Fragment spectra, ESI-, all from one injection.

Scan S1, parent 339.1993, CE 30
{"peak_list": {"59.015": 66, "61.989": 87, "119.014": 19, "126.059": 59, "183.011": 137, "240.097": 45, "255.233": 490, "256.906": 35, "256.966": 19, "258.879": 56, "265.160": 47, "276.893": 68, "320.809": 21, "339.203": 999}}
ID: Low-mass fragments fit 59.015 C2H3O2-. Candidate ion formulas, none certain: C19H31O3S- 0.36. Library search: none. The spectrum may be mixed. RT 0.1 min.

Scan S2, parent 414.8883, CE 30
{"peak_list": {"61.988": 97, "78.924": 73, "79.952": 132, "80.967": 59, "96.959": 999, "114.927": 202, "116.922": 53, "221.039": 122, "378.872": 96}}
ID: Likely inorganic or metal-containing ion. A better scan would help confirm this. RT 0.3 min.

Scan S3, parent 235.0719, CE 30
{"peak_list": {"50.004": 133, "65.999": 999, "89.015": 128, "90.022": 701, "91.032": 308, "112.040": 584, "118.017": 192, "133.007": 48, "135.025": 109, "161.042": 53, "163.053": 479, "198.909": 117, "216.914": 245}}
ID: Likely diethyl (E)-2,4-dicyanopent-2-enedioate, CCOC(=O)C(C#N)=CC(C#N)C(=O)OCC (C11H12N2O4, [M-H]-). RT 0.3 min.
Structure candidates for C11H12N2O4 [M-H]-, most likely first: diethyl (E)-2,4-dicyanopent-2-enedioate, CCOC(=O)C(C#N)=CC(C#N)C(=O)OCC: 0.72; something else: 0.28
Peak assignments: 50.004: C3N-; 65.999: C3NO-; 112.040: C5H6NO2- (piece *C(C#N)C(=O)OCC)

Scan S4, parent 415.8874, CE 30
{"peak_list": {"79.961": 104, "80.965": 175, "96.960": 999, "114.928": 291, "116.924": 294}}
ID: Likely inorganic or metal-containing ion. RT 0.4 min.

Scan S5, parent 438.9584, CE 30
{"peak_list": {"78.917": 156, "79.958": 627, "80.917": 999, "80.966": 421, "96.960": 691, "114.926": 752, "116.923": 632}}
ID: Likely inorganic or metal-containing ion. RT 0.4 min.

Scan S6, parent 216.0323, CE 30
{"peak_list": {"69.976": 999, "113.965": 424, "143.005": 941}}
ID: Ion formula probably C8H10NO4S-. RT 0.4 min.
Peak assignments: 69.976: C2NS-; 113.965: C3NO2S-

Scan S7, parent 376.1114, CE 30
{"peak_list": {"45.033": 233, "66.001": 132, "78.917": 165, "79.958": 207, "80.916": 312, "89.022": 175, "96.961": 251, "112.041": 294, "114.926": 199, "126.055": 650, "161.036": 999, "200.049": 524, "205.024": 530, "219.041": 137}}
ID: Low-mass fragments fit 112.041 C5H6NO2-. Candidate ion formulas, none certain: C15H20F2N3O4S- 0.46. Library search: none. The spectrum may be mixed. RT 0.4 min.

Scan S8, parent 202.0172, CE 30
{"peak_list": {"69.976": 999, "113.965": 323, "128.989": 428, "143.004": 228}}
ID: C7H8NO4S-; most likely C7H9NO4S as [M-H]-. No structure assigned. RT 0.4 min.
Peak assignments: 69.976: C2NS-; 113.965: C3NO2S- (C4H8O2 lost)

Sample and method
Acquired on: ABI Sciex 6600 TripleTOF
Run details: method: HILIC, negative mode; run type: pooled QC; sample source: holobiont; material: Holobiont; chromatography: HILIC; ACQUITY UPLC BEH Amide (100 x 2.1mm,1.7um)
Project: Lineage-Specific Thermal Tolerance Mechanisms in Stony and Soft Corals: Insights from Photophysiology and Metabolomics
